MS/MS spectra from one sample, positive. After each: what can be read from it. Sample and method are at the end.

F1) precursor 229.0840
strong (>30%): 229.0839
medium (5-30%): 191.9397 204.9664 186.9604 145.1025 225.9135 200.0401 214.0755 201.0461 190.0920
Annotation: Best ion formula, uncertain: C14H13O3+. A better scan would help confirm this. Eluted at 584 s.

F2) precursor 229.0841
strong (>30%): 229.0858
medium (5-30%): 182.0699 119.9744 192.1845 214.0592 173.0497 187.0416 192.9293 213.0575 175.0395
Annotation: Composition C14H13O3+; not identified further. A better scan would help confirm this. Eluted at 653 s.

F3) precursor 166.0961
strong (>30%): 166.0973 [precursor] 124.0854 [C6H10N3+ loss of C2H2O] 125.0813
medium (5-30%): 148.0863 [C8H10N3+ loss of H2O] 80.9472 107.9612 83.0498 [C5H7O+ loss of C3H5N3] 123.0914 [C7H11N2+ loss of HNCO] 115.9296 109.0614
Annotation: C8H12N3O+; most likely C8H11N3O as [M+H]+. No structure assigned. Confidence 0.88. Eluted at 833 s.
Chance of each structure for C8H11N3O [M+H]+: N-(4,6-dimethylpyrimidin-2-yl)acetamide, CC(=O)Nc1nc(C)cc(C)n1: 0.35; N-(2,4-diaminophenyl)acetamide, CC(=O)Nc1ccc(N)cc1N: 0.05; none of these: 0.60

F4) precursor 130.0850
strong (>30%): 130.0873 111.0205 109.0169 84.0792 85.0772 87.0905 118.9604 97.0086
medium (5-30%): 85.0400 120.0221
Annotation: Best ion formula, uncertain: C6H12NO2+. A better scan would help confirm this. Much of the strong signal is not assigned to this ion. Eluted at 765 s.

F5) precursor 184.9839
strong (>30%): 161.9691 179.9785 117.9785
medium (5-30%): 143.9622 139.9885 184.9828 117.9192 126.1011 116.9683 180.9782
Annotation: Likely inorganic or metal-containing ion. Confidence 0.80. Eluted at 828 s.

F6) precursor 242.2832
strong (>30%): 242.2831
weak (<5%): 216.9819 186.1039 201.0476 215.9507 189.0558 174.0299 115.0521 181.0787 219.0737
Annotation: Best ion formula, uncertain: C16H36N+. A better scan would help confirm this. Eluted at 441 s.

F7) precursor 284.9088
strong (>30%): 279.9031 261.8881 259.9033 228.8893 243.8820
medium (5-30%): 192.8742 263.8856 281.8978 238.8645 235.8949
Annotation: Likely inorganic or metal-containing ion. A better scan would help confirm this. Confidence 0.57. Eluted at 733 s.

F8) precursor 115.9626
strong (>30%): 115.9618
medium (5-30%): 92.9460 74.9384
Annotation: Likely inorganic or metal-containing ion. A better scan would help confirm this. Confidence 0.78. Eluted at 648 s.

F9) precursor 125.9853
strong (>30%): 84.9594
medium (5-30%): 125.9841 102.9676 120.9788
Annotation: Likely calcium adduct ion: CaC3H4NO2+. Confidence 0.89. Eluted at 519 s.

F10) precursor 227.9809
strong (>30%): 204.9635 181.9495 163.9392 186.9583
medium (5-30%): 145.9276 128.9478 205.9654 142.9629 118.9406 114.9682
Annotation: Likely inorganic or metal-containing ion. Confidence 0.80. Eluted at 897 s.

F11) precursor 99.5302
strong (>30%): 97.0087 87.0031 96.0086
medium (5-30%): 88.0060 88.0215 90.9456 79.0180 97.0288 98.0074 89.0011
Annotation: Formula: undetermined. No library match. Eluted at 882 s.

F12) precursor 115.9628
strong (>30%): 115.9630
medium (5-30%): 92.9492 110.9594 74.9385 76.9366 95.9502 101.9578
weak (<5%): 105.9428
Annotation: Likely inorganic or metal-containing ion. A better scan would help confirm this. Confidence 0.76. Eluted at 753 s.

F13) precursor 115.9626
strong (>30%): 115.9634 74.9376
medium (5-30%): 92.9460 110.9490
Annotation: Likely inorganic or metal-containing ion. Confidence 0.80. Eluted at 785 s.

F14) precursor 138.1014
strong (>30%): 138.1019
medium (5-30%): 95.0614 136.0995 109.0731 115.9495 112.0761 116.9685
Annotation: Best ion formula, uncertain: C7H12N3+. A better scan would help confirm this. Eluted at 878 s.

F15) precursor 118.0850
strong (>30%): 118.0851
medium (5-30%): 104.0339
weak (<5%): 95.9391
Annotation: Composition C5H12NO2+; not identified further. A better scan would help confirm this. Eluted at 597 s.

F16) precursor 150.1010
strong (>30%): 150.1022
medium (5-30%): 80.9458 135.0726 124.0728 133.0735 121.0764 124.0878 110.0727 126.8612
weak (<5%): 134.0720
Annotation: Best ion formula, uncertain: C8H12N3+. A better scan would help confirm this. Eluted at 819 s.

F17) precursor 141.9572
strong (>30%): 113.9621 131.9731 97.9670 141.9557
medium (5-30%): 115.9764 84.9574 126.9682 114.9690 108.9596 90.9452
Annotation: Likely inorganic or metal-containing ion. Confidence 0.80. Eluted at 891 s.

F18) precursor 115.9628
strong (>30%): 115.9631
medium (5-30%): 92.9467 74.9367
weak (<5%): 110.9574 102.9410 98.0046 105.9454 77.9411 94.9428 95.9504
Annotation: Likely inorganic or metal-containing ion. Confidence 0.80. Eluted at 880 s.

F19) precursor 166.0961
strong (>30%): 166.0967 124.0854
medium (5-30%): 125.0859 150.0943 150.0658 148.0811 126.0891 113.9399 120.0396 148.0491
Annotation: Best ion formula, uncertain: C8H12N3O+. A better scan would help confirm this. Eluted at 797 s.

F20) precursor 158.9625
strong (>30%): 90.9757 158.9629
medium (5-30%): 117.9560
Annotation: Likely salt cluster ion: C2H2O4Na3+. A better scan would help confirm this. Confidence 0.90. Eluted at 838 s.

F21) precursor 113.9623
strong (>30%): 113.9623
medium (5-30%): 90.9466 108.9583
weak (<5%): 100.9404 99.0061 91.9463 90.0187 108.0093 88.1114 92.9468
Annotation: Likely inorganic or metal-containing ion. Confidence 0.80. Eluted at 884 s.

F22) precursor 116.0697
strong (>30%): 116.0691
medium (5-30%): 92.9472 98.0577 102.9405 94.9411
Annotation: Best ion formula, uncertain: C5H10NO2+. A better scan would help confirm this. Eluted at 843 s.

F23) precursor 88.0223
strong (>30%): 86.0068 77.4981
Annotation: Composition C3H6NS+; not identified further. A better scan would help confirm this. Eluted at 882 s.

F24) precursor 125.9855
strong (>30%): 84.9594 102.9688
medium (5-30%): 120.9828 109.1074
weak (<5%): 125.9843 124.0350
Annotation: Likely calcium adduct ion: CaC3H4NO2+. Confidence 0.89. Eluted at 451 s.

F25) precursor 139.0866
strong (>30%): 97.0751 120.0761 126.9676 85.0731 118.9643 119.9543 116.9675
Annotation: Best ion formula, uncertain: C7H11N2O+. Eluted at 759 s.

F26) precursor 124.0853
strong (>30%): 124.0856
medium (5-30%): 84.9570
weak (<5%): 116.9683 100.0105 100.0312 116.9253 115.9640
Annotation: Likely inorganic or metal-containing ion. A better scan would help confirm this. Confidence 0.68. Eluted at 584 s.

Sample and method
Organism or sample type: Citrus sinensis
Instrument: maXis 4G
Preparation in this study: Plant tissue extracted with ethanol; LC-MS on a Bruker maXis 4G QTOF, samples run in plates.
Run details: strain: Temple; genotype: rootstock: Cleopatra Mandarin; hlb disease rating: 3; material: Leaf
Title: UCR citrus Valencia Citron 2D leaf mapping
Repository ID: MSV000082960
